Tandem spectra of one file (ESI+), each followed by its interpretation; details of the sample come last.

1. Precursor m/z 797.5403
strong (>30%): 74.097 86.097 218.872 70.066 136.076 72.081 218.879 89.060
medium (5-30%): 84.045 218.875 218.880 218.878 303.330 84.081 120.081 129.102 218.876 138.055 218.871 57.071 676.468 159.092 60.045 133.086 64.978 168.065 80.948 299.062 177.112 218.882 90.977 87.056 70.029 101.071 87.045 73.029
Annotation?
Fragments with one fitting formula: 89.060 C4H9O2+, 86.097 C5H12N+, 74.097 C4H12N+, 72.081 C4H10N+, 70.066 C4H8N+. Often a marker: 89.060 (polyethylene glycol unit), 86.097 (leucine or isoleucine immonium), 70.066 (proline immonium); isomers are possible. RT = 32.2 min

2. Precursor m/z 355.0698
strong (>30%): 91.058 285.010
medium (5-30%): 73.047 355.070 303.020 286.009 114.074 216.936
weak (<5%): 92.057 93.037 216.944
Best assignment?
Likely siloxane background ion. (p = 0.95). RT = 32.2 min

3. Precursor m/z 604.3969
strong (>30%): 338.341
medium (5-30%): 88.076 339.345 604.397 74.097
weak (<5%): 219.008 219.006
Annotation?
Fragments with one fitting formula: 88.076 C4H10NO+, 74.097 C4H12N+. Formula candidates: C31H59NO8P+ (75% of fragment height); C33H54N3O7+ (73% of fragment height). Top candidate: [M+H]+ of C31H58NO8P. RT = 32.2 min

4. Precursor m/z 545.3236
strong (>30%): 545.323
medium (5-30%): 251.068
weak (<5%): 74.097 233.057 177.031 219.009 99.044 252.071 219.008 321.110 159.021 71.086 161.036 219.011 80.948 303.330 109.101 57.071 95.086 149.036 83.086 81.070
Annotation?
Fragments with one fitting formula: 99.044 C5H7O2+, 74.097 C4H12N+. RT = 32.3 min

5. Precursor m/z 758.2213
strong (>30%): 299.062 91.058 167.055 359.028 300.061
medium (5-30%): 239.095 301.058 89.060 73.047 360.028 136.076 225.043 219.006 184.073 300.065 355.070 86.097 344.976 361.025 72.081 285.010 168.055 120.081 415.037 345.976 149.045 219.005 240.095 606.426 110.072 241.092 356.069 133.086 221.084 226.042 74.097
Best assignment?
Likely siloxane background ion. (p = 0.95). RT = 32.3 min

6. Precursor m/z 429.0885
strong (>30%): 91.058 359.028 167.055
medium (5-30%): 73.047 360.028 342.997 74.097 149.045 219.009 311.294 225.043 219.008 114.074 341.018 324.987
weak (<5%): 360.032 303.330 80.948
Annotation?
Likely siloxane background ion. (p = 0.95). RT = 32.4 min

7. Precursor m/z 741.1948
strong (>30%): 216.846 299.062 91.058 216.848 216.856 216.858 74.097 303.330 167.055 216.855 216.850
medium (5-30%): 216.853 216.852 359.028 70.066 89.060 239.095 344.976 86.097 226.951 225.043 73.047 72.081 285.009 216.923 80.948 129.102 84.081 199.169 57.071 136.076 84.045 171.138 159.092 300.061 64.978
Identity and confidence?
Likely siloxane background ion. This scan alone may not settle the call. (p = 0.93). RT = 32.4 min

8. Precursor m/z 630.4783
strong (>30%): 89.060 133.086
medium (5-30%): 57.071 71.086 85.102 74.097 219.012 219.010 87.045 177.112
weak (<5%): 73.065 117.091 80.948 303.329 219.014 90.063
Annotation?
[M+NH4]+ of C31H64O11; a weak lead is CCCCCCCCCCCOCCOCCOCCOCCOCCOCCOCCOCCOCCOCCO or something close to it. Likely class: Organooxygen compounds. (p = 0.58). RT = 32.4 min.
Chance of each structure for C31H64O11 [M+NH4]+: CCCCCCCCCCCOCCOCCOCCOCCOCCOCCOCCOCCOCCOCCO: 0.58 | other: 0.42

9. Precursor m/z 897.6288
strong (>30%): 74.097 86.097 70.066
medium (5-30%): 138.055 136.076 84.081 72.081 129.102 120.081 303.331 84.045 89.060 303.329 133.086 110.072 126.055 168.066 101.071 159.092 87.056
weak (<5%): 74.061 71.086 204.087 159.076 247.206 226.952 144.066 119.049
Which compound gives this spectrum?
Fragments with one fitting formula: 86.097 C5H12N+, 84.081 C5H10N+, 74.097 C4H12N+, 72.081 C4H10N+, 70.066 C4H8N+. Often a marker: 86.097 (leucine or isoleucine immonium), 84.081 (lysine or pipecolate immonium), 70.066 (proline immonium); isomers are possible. RT = 32.5 min

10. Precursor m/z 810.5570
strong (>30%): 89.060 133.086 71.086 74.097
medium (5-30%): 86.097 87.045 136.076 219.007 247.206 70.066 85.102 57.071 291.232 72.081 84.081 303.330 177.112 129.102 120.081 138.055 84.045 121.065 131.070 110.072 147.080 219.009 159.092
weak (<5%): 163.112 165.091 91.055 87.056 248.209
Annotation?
Ion formula probably C41H80NO14+. (p = 0.75). RT = 32.5 min

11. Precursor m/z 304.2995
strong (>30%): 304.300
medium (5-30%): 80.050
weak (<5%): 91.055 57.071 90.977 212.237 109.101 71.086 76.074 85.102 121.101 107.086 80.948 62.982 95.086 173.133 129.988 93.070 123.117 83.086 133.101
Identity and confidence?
[M]+ of C21H38N; a weak lead is Benzododecinium, CCCCCCCCCCCC[N+](C)(C)Cc1ccccc1 or something close to it. (p = 0.53). RT = 32.6 min.
Chance of each structure for C21H38N [M]+: Benzododecinium, CCCCCCCCCCCC[N+](C)(C)Cc1ccccc1: 0.53 | Cetylpyridinium, CCCCCCCCCCCCCCCC[n+]1ccccc1: 0.06 | other: 0.41

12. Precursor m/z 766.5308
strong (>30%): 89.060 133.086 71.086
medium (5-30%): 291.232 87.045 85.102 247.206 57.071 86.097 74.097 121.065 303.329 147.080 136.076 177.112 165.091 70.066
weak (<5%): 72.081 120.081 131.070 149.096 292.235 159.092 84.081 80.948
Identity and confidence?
[M+NH4]+ of C39H72O13; a weak lead is CCCCCCCCCc1ccc(OCCOCCOCCOCCOCCOCCOCCOCCOCCOCCOCCOCCO)cc1 or something close to it. (p = 0.52). RT = 32.6 min.
Chance of each structure for C39H72O13 [M+NH4]+: CCCCCCCCCc1ccc(OCCOCCOCCOCCOCCOCCOCCOCCOCCOCCOCCOCCO)cc1: 0.33 | CCCCCCC(C)(C)c1ccc(OCCOCCOCCOCCOCCOCCOCCOCCOCCOCCOCCOCCO)cc1: 0.04 | other: 0.63

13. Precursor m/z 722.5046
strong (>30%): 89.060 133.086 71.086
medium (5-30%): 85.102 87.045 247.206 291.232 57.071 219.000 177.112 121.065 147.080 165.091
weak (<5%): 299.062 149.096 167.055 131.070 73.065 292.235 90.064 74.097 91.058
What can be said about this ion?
[M+NH4]+ of C37H68O12; a weak lead is CCCCCCCCCc1ccc(OCCOCCOCCOCCOCCOCCOCCOCCOCCOCCOCCO)cc1 or something close to it. (p = 0.52). RT = 32.6 min.
Chance of each structure for C37H68O12 [M+NH4]+: CCCCCCCCCc1ccc(OCCOCCOCCOCCOCCOCCOCCOCCOCCOCCOCCO)cc1: 0.37 | CCCCCCC(C)(C)c1ccc(OCCOCCOCCOCCOCCOCCOCCOCCOCCOCCOCCO)cc1: 0.11 | CCC(C)CCC(CC)c1ccc(OCCOCCOCCOCCOCCOCCOCCOCCOCCOCCOCCO)cc1: 0.06 | other: 0.46

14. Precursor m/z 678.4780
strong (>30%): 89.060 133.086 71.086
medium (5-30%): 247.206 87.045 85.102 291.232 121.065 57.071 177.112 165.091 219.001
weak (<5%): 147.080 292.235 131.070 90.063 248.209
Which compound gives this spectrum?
[M+NH4]+ of C35H64O11; a weak lead is CC(C)CCCCCCc1ccc(OCCOCCOCCOCCOCCOCCOCCOCCOCCOCCO)cc1 or something close to it. (p = 0.52). RT = 32.7 min.
Chance of each structure for C35H64O11 [M+NH4]+: CCCCCCCCCc1ccc(OCCOCCOCCOCCOCCOCCOCCOCCOCCOCCO)cc1: 0.29 | CCCCCCC(C)(C)c1ccc(OCCOCCOCCOCCOCCOCCOCCOCCOCCOCCO)cc1: 0.14 | CC(C)C(C)CC(C)(C)c1ccc(OCCOCCOCCOCCOCCOCCOCCOCCOCCOCCO)cc1: 0.06 | CC(C)CCCCCCc1ccc(OCCOCCOCCOCCOCCOCCOCCOCCOCCOCCO)cc1: 0.03 | other: 0.48

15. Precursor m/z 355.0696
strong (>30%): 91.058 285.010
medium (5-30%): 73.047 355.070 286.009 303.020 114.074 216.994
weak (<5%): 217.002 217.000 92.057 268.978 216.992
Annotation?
Likely siloxane background ion. (p = 0.95). RT = 32.8 min

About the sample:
Organism or sample type: Vipera
Mass spectrometer: Q Exactive HF
Preparation in this study: Venom samples analysed native or reduced with TCEP; top-down LC-MS/MS on Q Exactive HF.
Sample metadata: treatment: reduced with TCEP; material: venom
Data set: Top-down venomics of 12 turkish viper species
Keywords: Venom, Top-down proteomics, Top-down venomics
Repository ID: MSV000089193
